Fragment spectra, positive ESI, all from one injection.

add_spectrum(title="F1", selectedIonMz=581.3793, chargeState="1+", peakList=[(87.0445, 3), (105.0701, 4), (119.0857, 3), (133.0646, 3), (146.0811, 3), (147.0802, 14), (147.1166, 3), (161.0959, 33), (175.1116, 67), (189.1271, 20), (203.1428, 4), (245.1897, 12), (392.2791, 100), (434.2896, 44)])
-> Ranked ion formulas (unconfirmed): C31H53N2O8+ (score 0.16, explains 100%). Eluted at 5.7 min.

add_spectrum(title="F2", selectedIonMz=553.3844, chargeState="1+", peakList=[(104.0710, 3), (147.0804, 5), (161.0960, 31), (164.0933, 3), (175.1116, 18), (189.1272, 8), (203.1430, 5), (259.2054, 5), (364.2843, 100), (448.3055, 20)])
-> Ranked ion formulas (unconfirmed): C30H53N2O7+ (score 0.37, explains 97%). Eluted at 5.7 min.

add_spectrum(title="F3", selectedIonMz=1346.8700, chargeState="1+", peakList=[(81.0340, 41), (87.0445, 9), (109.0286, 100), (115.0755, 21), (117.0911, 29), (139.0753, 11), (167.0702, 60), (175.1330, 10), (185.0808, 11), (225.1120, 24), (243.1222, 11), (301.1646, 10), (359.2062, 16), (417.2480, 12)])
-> Low-mass fragments fit 87.0445 C4H7O2+, 81.0340 C5H5O+. Eluted at 5.7 min.

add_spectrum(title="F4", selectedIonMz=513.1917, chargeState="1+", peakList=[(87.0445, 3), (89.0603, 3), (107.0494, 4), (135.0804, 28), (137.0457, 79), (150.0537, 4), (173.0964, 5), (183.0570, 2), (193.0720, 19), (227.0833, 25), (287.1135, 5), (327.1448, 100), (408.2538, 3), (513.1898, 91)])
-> C26H30ClN4O5+; most likely C26H29ClN4O5 as [M+H]+. No structure assigned. Eluted at 5.8 min.
Peaks:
- m/z 107.0494 C7H7O+
- m/z 135.0804 C9H11O+
- m/z 173.0964 C12H13O+
- m/z 193.0720 C8H9N4O2+
- m/z 513.1898 C26H30ClN4O5+ (precursor)
Structure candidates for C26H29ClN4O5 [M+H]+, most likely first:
- CC(C)(c1ccc(OCC(O)CCl)cc1)c1ccc(OCC(O)Cn2cnc3c(=O)[nH]cnc32)cc1 (in silico) 0.19
- something else 0.81

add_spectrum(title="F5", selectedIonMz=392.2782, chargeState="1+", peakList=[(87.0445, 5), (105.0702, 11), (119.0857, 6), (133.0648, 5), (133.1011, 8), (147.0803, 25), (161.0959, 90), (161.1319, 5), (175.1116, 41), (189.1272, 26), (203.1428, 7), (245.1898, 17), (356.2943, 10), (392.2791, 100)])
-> Ranked ion formulas (unconfirmed): C23H38NO4+ (score 0.56, explains 89%). If C23H38NO4+: peaks explained: 245.1898 C17H25O+, 203.1428 C14H19O+, 189.1272 C13H17O+, 175.1116 C12H15O+, 161.0959 C11H13O+, 147.0803 C10H11O+, 133.1011 C10H13+, 133.0648 C9H9O+, 119.0857 C9H11+, 105.0702 C8H9+, 87.0445 C4H7O2+. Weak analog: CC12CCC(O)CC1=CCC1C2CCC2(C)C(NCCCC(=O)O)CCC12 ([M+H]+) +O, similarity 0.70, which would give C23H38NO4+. Eluted at 5.8 min.

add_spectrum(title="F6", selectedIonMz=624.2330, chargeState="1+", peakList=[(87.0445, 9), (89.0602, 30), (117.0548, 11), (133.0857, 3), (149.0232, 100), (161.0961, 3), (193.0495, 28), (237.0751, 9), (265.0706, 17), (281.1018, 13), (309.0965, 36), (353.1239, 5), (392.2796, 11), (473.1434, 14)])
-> C29H38NO14+; most likely C29H34O14 as [M+NH4]+. No structure assigned. Eluted at 5.9 min.
Peaks:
- m/z 87.0445 C4H7O2+
- m/z 89.0602 C4H9O2+
- m/z 117.0548 C5H9O3+
- m/z 149.0232 C8H5O3+
- m/z 193.0495 C10H9O4+
- m/z 237.0751 C12H13O5+
- m/z 265.0706 C13H13O6+
- m/z 281.1018 C14H17O6+
- m/z 309.0965 C15H17O7+
- m/z 353.1239 C17H21O8+
- m/z 473.1434 C24H25O10+ (C5H13NO4 lost)

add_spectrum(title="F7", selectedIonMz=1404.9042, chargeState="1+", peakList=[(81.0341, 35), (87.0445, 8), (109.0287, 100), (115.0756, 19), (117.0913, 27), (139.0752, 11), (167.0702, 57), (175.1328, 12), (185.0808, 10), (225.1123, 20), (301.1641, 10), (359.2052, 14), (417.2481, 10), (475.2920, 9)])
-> Low-mass fragments fit 87.0445 C4H7O2+, 81.0341 C5H5O+. Eluted at 5.9 min.

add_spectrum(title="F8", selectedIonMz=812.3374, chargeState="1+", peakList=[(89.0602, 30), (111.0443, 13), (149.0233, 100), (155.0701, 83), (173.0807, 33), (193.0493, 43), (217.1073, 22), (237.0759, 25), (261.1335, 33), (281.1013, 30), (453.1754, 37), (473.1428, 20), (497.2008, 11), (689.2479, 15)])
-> Low-mass fragments fit 89.0602 C4H9O2+. Often a marker: 89.0602 (polyethylene glycol unit); isomers are possible. Eluted at 5.9 min.

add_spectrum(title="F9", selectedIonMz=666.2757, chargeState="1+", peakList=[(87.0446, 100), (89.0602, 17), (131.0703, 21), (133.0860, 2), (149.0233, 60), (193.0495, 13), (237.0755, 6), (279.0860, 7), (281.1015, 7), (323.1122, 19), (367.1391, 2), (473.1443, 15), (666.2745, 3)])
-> C32H44NO14+; most likely C32H40O14 as [M+NH4]+. No structure assigned. Eluted at 5.9 min.
Peaks:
- m/z 87.0446 C4H7O2+
- m/z 89.0602 C4H9O2+
- m/z 131.0703 C6H11O3+
- m/z 149.0233 C8H5O3+
- m/z 193.0495 C10H9O4+
- m/z 237.0755 C12H13O5+
- m/z 279.0860 C14H15O6+
- m/z 281.1015 C14H17O6+
- m/z 323.1122 C16H19O7+
- m/z 473.1443 C24H25O10+ (C8H19NO4 lost)
- m/z 666.2745 C32H44NO14+ (precursor)
Structure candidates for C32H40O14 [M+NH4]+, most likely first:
- O=C1OCCOCCOCCOCCOC(=O)c2ccccc2C(=O)OCCOCCOCCOCCOC(=O)c2ccccc21 0.38
- something else 0.62

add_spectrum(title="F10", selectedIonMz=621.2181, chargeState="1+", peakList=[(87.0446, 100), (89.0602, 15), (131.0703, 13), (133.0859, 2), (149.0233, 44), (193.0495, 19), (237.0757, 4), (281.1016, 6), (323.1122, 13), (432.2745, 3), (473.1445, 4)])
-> Tentative composition C30H37O14+. Eluted at 5.9 min.
Peaks:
- m/z 87.0446 C4H7O2+
- m/z 89.0602 C4H9O2+
- m/z 131.0703 C6H11O3+
- m/z 149.0233 C8H5O3+
- m/z 193.0495 C10H9O4+
- m/z 281.1016 C14H17O6+
- m/z 323.1122 C16H19O7+
- m/z 473.1445 C24H25O10+ (C6H12O4 lost)

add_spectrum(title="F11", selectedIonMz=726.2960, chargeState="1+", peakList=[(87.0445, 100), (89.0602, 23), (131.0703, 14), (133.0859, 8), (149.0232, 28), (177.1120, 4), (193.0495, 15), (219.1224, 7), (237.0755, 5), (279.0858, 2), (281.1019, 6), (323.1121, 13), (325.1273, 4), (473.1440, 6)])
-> Tentative composition C34H48NO16+. Eluted at 5.9 min.
Peaks:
- m/z 87.0445 C4H7O2+
- m/z 89.0602 C4H9O2+
- m/z 131.0703 C6H11O3+
- m/z 133.0859 C6H13O3+
- m/z 149.0232 C8H5O3+
- m/z 193.0495 C10H9O4+
- m/z 219.1224 C10H19O5+
- m/z 237.0755 C12H13O5+
- m/z 281.1019 C14H17O6+
- m/z 323.1121 C16H19O7+
- m/z 325.1273 C16H21O7+
- m/z 473.1440 C24H25O10+

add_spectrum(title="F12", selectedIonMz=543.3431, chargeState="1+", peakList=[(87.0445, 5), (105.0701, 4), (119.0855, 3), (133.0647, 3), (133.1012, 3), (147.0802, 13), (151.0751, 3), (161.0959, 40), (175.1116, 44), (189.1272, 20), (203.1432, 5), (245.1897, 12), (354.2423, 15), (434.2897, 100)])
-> Ranked ion formulas (unconfirmed): C31H47N2O6+ (score 0.24, explains 100%). Eluted at 5.9 min.

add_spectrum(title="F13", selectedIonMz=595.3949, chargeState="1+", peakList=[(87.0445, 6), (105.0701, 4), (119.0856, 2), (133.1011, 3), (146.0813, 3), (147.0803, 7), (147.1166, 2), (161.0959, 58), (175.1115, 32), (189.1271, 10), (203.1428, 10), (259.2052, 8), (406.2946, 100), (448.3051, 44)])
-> Low-mass fragments fit 87.0445 C4H7O2+. Ranked ion formulas (unconfirmed): C32H55N2O8+ (score 0.16, explains 98%). Eluted at 5.9 min.

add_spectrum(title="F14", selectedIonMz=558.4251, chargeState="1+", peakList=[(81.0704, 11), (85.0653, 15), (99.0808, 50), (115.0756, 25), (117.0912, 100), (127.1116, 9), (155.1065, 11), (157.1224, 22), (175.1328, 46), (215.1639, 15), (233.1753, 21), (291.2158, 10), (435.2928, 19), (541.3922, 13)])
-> [M+NH4]+ of C27H56O10; a weak lead is PPG (9), CC(O)COC(C)COC(C)COC(C)COC(C)COC(C)COC(C)COC(C)COC(C)CO or something close to it. Eluted at 5.9 min.
Peaks:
- m/z 81.0704 C6H9+
- m/z 85.0653 C5H9O+
- m/z 99.0808 C6H11O+
- m/z 115.0756 C6H11O2+
- m/z 117.0912 C6H13O2+
- m/z 127.1116 C8H15O+
- m/z 155.1065 C9H15O2+
- m/z 157.1224 C9H17O2+
- m/z 175.1328 C9H19O3+
- m/z 215.1639 C12H23O3+
- m/z 233.1753 C12H25O4+
- m/z 291.2158 C15H31O5+
Structure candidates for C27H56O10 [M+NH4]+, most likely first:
- PPG (9), CC(O)COC(C)COC(C)COC(C)COC(C)COC(C)COC(C)COC(C)COC(C)CO 0.23
- OCCCOCCCOCCCOCCCOCCCOCCCOCCCOCCCOCCCO (in silico) 0.03
- something else 0.74

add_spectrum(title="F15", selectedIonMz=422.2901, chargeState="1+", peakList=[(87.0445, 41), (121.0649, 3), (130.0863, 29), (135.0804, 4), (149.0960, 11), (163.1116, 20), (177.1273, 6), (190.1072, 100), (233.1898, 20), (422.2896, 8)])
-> Tentative composition C24H40NO5+. Eluted at 5.9 min.
Peaks:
- m/z 87.0445 C4H7O2+
- m/z 130.0863 C6H12NO2+
- m/z 149.0960 C10H13O+
- m/z 163.1116 C11H15O+
- m/z 177.1273 C12H17O+
- m/z 190.1072 C8H16NO4+
- m/z 233.1898 C16H25O+ (C8H15NO4 lost)
- m/z 422.2896 C24H40NO5+ (precursor)

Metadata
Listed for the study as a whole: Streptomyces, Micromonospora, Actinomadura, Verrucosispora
Mass spectrometer: Q Exactive
Preparation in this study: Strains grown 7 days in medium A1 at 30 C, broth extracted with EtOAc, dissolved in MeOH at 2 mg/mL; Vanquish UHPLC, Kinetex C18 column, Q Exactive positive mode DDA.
Run details: medium: medium A1; strain: PTE-004; material: bacterial culture crude extract; time: 7 days; extract: ethyl acetate; method: Q Exactive, C18, positive mode
Project: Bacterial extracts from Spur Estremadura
